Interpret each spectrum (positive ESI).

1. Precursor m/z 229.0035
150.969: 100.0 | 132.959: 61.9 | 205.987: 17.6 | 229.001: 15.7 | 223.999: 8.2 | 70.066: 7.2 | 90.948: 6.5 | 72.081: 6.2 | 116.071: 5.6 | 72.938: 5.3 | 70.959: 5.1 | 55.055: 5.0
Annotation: Reads as inorganic or metal-containing ion. Observed at 18 s.

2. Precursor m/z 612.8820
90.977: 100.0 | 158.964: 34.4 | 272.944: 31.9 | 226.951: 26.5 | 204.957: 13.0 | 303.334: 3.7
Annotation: Reads as inorganic or metal-containing ion. Observed at 51 s.

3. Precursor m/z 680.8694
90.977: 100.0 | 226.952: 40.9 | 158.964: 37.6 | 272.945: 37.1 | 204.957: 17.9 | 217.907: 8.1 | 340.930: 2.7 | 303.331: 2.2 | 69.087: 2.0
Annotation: Reads as inorganic or metal-containing ion. Observed at 51 s.

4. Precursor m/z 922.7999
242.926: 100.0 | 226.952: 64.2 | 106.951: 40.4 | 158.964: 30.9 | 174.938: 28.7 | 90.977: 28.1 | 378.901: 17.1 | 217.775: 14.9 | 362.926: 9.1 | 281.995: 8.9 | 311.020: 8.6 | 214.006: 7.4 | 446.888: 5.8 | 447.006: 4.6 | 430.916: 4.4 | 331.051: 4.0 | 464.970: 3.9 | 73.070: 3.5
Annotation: Likely salt cluster ion: C13H9O22F6Na11K+. Observed at 54 s.

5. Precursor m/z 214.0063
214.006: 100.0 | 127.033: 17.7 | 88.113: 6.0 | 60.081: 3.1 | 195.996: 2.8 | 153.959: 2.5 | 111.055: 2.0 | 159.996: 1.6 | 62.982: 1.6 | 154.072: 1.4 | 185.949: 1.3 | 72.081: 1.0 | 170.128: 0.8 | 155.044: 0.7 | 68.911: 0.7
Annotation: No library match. No formula scored well. Precursor loses H2O to 195.996. Observed at 56 s.

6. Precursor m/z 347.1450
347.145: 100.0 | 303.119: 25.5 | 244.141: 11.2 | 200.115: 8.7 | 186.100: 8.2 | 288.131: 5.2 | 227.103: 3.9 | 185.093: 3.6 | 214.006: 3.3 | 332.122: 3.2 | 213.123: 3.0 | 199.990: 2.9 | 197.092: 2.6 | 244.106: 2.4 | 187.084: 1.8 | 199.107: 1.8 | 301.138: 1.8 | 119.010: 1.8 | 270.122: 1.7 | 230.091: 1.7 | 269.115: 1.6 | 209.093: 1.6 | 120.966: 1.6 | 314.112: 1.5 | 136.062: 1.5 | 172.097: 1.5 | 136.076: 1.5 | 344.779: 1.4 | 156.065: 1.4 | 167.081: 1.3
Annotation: Likely Porphyra-334, COC1=C(NC(C(=O)O)C(C)O)CC(O)(CO)CC1=NCC(=O)O (C14H22N2O8, [M+H]+). Likely class: Carboxylic acids and derivatives. Observed at 58 s.
Ranked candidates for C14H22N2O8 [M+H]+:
- Porphyra-334, COC1=C(NC(C(=O)O)C(C)O)CC(O)(CO)CC1=NCC(=O)O, p=0.76
- not listed, p=0.24
Assigned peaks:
- 347.145 = C14H23N2O8+ (precursor)
- 332.122 = C13H20N2O8+•
- 303.119 = C12H19N2O7+
- 288.131 = C12H20N2O6+•
- 227.103 = C10H15N2O4+
- 213.123 = C10H17N2O3+
- 209.093 = C10H13N2O3+
- 197.092 = C9H13N2O3+
- 185.093 = C8H13N2O3+
- 172.097 = C8H14NO3+
- 156.065 = C7H10NO3+
- 136.076 = C8H10NO+

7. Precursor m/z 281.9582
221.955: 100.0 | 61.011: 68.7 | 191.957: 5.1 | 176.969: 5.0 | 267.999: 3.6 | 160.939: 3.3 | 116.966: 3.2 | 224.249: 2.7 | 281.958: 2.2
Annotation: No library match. Tentative formulas, best first: C11H9BrNOS+ (57% of fragment height). The first would be C11H8BrNOS as [M+H]+. Assuming C11H9BrNOS+: main product ions: 221.955 C9H5BrNO+, 61.011 C2H5S+. Observed at 59 s.

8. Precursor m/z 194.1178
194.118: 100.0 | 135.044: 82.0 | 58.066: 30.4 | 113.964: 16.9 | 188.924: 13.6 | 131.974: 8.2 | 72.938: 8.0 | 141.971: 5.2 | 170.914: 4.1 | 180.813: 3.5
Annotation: Tentatively (4-carboxyphenyl)methyl-trimethylazanium, C[N+](C)(C)Cc1ccc(C(=O)O)cc1 (C11H16NO2, [M]+). Observed at 70 s.
Ranked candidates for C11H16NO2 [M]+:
- (4-carboxyphenyl)methyl-trimethylazanium, C[N+](C)(C)Cc1ccc(C(=O)O)cc1, p=0.64
- (3-carboxyphenyl)methyl-trimethylazanium, C[N+](C)(C)Cc1cccc(C(=O)O)c1, p=0.03
- not listed, p=0.33
Assigned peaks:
- 194.118 = C11H16NO2+ (precursor)
- 135.044 = C8H7O2+
- 58.066 = C3H8N+

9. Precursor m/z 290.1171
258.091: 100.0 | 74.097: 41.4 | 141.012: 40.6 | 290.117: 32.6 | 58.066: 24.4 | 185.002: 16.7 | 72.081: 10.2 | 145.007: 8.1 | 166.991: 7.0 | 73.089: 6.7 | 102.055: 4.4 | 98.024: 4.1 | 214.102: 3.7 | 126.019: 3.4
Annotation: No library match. Tentative formulas, best first: C11H20N3O4S+ (87% of fragment height). The first would be C11H19N3O4S as [M+H]+. Assuming C11H20N3O4S+: fragment formulas: 258.091 C10H16N3O3S+, 145.007 C4H5N2O2S+, 141.012 C5H5N2OS+, 102.055 C4H8NO2+, 98.024 C4H4NO2+, 74.097 C4H12N+, 72.081 C4H10N+, 58.066 C3H8N+. Precursor loses CH4O to 258.091. Observed at 72 s.

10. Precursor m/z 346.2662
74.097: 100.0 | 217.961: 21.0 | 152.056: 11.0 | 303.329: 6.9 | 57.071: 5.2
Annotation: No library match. No formula scored well. By mass alone: 74.097 C4H12N+, 57.071 C4H9+. Observed at 74 s.

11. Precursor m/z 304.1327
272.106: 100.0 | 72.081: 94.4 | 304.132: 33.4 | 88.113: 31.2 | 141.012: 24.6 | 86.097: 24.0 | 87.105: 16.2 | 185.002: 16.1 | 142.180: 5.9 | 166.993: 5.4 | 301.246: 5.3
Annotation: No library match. Tentative formulas, best first: C12H22N3O4S+ (78% of fragment height). The first would be C12H21N3O4S as [M+H]+. Assuming C12H22N3O4S+: fragments: 272.106 C11H18N3O3S+, 141.012 C5H5N2OS+, 88.113 C5H14N+, 86.097 C5H12N+, 72.081 C4H10N+. Precursor loses CH4O to 272.106. Observed at 75 s.

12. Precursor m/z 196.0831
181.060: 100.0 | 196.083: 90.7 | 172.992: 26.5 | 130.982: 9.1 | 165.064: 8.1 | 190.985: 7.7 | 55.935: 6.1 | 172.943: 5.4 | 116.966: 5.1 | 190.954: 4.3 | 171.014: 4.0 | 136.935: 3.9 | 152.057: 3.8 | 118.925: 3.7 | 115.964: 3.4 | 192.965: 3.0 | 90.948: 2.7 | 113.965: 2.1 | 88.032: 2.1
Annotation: C7H10N5O2+; most likely C7H9N5O2 as [M+H]+. No structure assigned. A better scan would help confirm this. Observed at 82 s.
Assigned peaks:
- 196.083 = C7H10N5O2+ (precursor)
- 181.060 = C6H7N5O2+•

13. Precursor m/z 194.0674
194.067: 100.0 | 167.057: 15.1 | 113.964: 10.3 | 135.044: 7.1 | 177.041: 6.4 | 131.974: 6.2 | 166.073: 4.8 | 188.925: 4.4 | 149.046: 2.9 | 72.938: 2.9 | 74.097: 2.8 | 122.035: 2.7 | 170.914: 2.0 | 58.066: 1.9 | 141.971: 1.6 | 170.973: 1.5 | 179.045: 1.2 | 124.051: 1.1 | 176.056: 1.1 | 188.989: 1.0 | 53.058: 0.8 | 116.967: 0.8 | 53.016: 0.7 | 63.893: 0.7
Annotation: Tentatively 6-(hydroxymethyl)-2-imino-1H-pteridin-4-ol, N=c1nc(O)c2nc(CO)cnc2[nH]1 (C7H7N5O2, [M+H]+). Observed at 84 s.

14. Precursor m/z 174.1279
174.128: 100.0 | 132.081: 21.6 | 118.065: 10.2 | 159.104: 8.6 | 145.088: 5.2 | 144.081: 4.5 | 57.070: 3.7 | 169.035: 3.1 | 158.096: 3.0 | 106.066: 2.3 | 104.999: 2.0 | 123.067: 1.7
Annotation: Likely 2,2,4-Trimethyl-1,2-dihydroquinoline, CC1=CC(C)(C)Nc2ccccc21 (C12H15N, [M+H]+). Observed at 550 s.
Ranked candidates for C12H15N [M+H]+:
- 2,2,4-Trimethyl-1,2-dihydroquinoline, CC1=CC(C)(C)Nc2ccccc21, p=0.86
- not listed, p=0.14
Assigned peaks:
- 174.128 = C12H16N+ (precursor)
- 159.104 = C11H13N+•
- 158.096 = C11H12N+
- 145.088 = C10H11N+•
- 144.081 = C10H10N+
- 132.081 = C9H10N+
- 118.065 = C8H8N+
- 106.066 = C7H8N+
- 57.070 = C4H9+

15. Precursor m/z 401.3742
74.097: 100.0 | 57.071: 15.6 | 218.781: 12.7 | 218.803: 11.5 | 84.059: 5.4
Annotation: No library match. Tentative formulas, best first: C23H49N2O3+ (60% of fragment height). The first would be C23H48N2O3 as [M+H]+. Assuming C23H49N2O3+: fragments: 74.097 C4H12N+, 57.071 C4H9+. Observed at 687 s.

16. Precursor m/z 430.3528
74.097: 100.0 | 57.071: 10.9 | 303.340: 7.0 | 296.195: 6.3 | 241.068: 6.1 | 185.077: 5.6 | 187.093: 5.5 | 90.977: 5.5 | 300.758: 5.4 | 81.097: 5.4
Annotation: Best ion formula, uncertain: C24H48NO5+. Another ion of the same compound would help confirm this. Observed at 716 s.
Assigned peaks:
- 74.097 = C4H12N+
- 57.071 = C4H9+

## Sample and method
Organism or sample type: Scytonema hofmannii PCC 7110
Mass spectrometer: Q Exactive HF
Preparation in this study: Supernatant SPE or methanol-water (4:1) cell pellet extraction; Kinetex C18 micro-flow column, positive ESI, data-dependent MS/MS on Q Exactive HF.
This injection: material: cell pellet; extract: methanol-water (4:1); method: C18 reverse phase, positive ESI, Q Exactive HF
Data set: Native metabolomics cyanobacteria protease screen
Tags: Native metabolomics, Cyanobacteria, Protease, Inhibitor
